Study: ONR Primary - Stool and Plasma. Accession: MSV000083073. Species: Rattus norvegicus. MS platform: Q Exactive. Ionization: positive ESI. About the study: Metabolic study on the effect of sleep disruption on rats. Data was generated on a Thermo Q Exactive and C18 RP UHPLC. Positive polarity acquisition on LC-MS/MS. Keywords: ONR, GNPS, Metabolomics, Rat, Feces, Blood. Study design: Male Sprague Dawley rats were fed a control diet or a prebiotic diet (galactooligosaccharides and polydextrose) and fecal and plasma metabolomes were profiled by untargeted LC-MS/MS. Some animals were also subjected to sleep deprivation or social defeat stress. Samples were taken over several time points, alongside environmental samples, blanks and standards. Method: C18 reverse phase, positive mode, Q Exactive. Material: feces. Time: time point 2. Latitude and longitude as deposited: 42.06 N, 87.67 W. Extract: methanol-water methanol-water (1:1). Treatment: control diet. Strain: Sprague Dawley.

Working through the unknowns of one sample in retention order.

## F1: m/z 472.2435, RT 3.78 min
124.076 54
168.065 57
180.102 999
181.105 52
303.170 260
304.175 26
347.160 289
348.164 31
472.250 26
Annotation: Tentative formulas, best first: C25H34N3O6+ (score 0.50, explains 87%). If right, neutral C25H33N3O6, [M+H]+. Assuming C25H34N3O6+: fragment formulas: 347.160 C18H23N2O5+, 303.170 C17H23N2O3+, 180.102 C10H14NO2+, 168.065 C8H10NO3+, 124.076 C7H10NO+.

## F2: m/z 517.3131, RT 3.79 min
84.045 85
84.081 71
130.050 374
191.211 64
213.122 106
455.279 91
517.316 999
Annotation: Fragments with one fitting formula: 130.050 C5H8NO3+, 84.081 C5H10N+, 84.045 C4H6NO+.

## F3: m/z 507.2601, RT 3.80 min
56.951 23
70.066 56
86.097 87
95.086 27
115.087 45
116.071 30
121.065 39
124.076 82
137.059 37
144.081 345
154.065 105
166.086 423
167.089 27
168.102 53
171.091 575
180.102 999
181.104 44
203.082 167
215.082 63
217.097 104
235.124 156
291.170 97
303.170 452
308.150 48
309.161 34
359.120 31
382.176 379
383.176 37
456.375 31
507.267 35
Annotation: Fragments with one fitting formula: 171.091 C11H11N2+, 144.081 C10H10N+, 124.076 C7H10NO+, 86.097 C5H12N+. Tentative formulas, best first: C28H35N4O5+ (score 0.09, explains 95%).

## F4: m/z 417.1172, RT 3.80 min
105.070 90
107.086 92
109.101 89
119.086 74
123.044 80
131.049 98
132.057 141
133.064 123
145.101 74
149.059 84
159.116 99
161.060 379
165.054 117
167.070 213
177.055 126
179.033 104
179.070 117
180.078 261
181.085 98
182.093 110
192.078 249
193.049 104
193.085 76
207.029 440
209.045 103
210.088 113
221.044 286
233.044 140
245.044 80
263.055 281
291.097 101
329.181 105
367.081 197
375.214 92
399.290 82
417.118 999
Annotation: [M+H]+ of C21H20O9; a weak lead is Clemiscosin D, COc1cc(C2Oc3c(c(OC)cc4ccc(=O)oc34)OC2CO)cc(OC)c1O or something close to it. Confidence 0.52.
Peaks: 105.070 C8H9+; 107.086 C8H11+; 109.101 C8H13+; 119.086 C9H11+; 123.044 C7H7O2+; 131.049 C9H7O+; 132.057 C9H8O+•; 133.064 C9H9O+; 145.101 C11H13+; 149.059 C9H9O2+; 159.116 C12H15+; 161.060 C10H9O2+; 165.054 C9H9O3+; 167.070 C9H11O3+; 177.055 C10H9O3+; 179.033 C9H7O4+; 179.070 C10H11O3+; 180.078 C10H12O3+•; 182.093 C10H14O3+•; 192.078 C11H12O3+•; 193.049 C10H9O4+; 193.085 C11H13O3+; 207.029 C10H7O5+; 209.045 C10H9O5+; 221.044 C11H9O5+; 233.044 C12H9O5+; 245.044 C13H9O5+; 263.055 C13H11O6+; 367.081 C20H15O7+ loss of CH6O2; 417.118 C21H21O9+ precursor
Candidates for C21H20O9 [M+H]+, with the chance of each: Cleomiscosin C, COc1cc(C2Oc3c(OC)cc4ccc(=O)oc4c3OC2CO)cc(OC)c1O (14%); Clemiscosin D, COc1cc(C2Oc3c(c(OC)cc4ccc(=O)oc34)OC2CO)cc(OC)c1O (7%); Aleuritin, COc1cc(C2Oc3c(OC)cc4oc(=O)ccc4c3OC2CO)cc(OC)c1O (4%); not listed (75%)

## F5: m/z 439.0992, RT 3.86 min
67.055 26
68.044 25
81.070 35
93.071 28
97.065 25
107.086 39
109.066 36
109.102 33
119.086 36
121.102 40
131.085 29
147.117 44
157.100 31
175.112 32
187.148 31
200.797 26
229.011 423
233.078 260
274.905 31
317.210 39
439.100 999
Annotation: [M+Na]+ of C21H20O9; a weak lead is Cleomiscosin C, COc1cc(C2Oc3c(OC)cc4ccc(=O)oc4c3OC2CO)cc(OC)c1O or something close to it. Confidence 0.51.
Peaks: 67.055 C5H7+; 81.070 C6H9+; 93.071 C7H9+; 97.065 C6H9O+; 107.086 C8H11+; 109.066 C7H9O+; 109.102 C8H13+; 119.086 C9H11+; 121.102 C9H13+; 131.085 C10H11+; 147.117 C11H15+; 157.100 C12H13+; 175.112 C12H15O+; 229.011 C10H6NaO5+; 233.078 C11H14NaO4+; 439.100 C21H20NaO9+ precursor
Candidates for C21H20O9 [M+Na]+, with the chance of each: Cleomiscosin C, COc1cc(C2Oc3c(OC)cc4ccc(=O)oc4c3OC2CO)cc(OC)c1O (11%); Aleuritin, COc1cc(C2Oc3c(OC)cc4oc(=O)ccc4c3OC2CO)cc(OC)c1O (8%); Clemiscosin D, COc1cc(C2Oc3c(c(OC)cc4ccc(=O)oc34)OC2CO)cc(OC)c1O (4%); not listed (77%)

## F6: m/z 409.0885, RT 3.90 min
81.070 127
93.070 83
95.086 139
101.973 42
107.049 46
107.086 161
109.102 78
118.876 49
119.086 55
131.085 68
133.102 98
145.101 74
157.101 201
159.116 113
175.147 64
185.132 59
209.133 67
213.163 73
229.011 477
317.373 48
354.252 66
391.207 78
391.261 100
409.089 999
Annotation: Likely Cleomiscosin A, COc1cc(C2Oc3c(OC)cc4ccc(=O)oc4c3OC2CO)ccc1O or a close isomer (C20H18O8, [M+Na]+). This scan alone may not settle the call. Confidence 0.74.
Peaks: 81.070 C6H9+; 93.070 C7H9+; 95.086 C7H11+; 107.049 C7H7O+; 107.086 C8H11+; 109.102 C8H13+; 119.086 C9H11+; 131.085 C10H11+; 133.102 C10H13+; 145.101 C11H13+; 157.101 C12H13+; 209.133 C16H17+; 229.011 C10H6NaO5+; 409.089 C20H18NaO8+ precursor
Candidates for C20H18O8 [M+Na]+, with the chance of each: Cleomiscosin A, COc1cc(C2Oc3c(OC)cc4ccc(=O)oc4c3OC2CO)ccc1O (18%); Cleomiscosin B, COc1cc(C2Oc3c(c(OC)cc4ccc(=O)oc34)OC2CO)ccc1O (6%); not listed (76%)

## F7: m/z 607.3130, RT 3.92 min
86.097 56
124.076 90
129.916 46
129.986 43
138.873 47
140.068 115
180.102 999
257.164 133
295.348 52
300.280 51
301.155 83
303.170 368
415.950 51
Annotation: Ion C33H43N4O7+, likely [M+H]+ of C33H42N4O7; structure open. Confidence 0.71.
Peaks: 86.097 C5H12N+; 124.076 C7H10NO+; 180.102 C10H14NO2+; 257.164 C16H21N2O+; 301.155 C17H21N2O3+; 303.170 C17H23N2O3+

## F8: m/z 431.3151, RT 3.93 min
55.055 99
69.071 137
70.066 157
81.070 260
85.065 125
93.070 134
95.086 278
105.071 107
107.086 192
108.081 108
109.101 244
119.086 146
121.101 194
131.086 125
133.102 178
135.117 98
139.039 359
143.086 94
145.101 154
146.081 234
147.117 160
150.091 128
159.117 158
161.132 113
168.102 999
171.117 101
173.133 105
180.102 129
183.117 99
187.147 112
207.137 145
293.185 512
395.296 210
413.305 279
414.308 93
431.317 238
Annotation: Losses from the precursor: H2O to 413.305, 2 H2O to 395.296. Fragments with one fitting formula: 173.133 C13H17+, 171.117 C13H15+, 161.132 C12H17+, 159.117 C12H15+, 147.117 C11H15+, 146.081 C6H12NO3+, 145.101 C11H13+, 143.086 C11H11+, 135.117 C10H15+, 133.102 C10H13+, 131.086 C10H11+, 121.101 C9H13+, 119.086 C9H11+, 109.101 C8H13+, 108.081 C7H10N+, 107.086 C8H11+, 95.086 C7H11+, 93.070 C7H9+, 85.065 C5H9O+, 81.070 C6H9+.
